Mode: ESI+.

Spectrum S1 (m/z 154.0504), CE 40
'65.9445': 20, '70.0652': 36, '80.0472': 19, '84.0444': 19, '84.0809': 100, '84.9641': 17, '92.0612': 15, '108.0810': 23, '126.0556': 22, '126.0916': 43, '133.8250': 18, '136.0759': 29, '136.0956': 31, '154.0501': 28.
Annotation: Ion formula probably C7H8NO3+.

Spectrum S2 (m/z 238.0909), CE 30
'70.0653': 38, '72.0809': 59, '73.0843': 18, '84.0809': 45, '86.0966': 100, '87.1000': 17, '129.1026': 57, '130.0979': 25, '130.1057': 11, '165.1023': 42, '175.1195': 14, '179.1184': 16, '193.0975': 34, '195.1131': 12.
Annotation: Ion formula probably C11H13N2O4+. The selected precursor is its M+1 isotope peak.

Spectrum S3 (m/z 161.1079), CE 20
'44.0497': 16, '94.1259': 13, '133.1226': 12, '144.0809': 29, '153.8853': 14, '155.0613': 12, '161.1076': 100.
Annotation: Composition C10H13N2+; not identified further. This scan alone may not settle the call.

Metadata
Species: Bacteroides uniformis
Instrument: Thermo Orbitrap Exploris 480
Study design: Culture supernatants of Bacteroides uniformis strains isolated from the gut microbiota of donors were profiled for indole derivatives. The design compares strains by donor group, with three replicate cultures per strain.
Sample: medium: tryptic soy broth; material: culture supernatant; strain: strain A7; sample source: Human gut bacteria; chromatography: Reversed phase; CORTECS UPLC T3 (50 x 2.1mm, 1.6um)
Study: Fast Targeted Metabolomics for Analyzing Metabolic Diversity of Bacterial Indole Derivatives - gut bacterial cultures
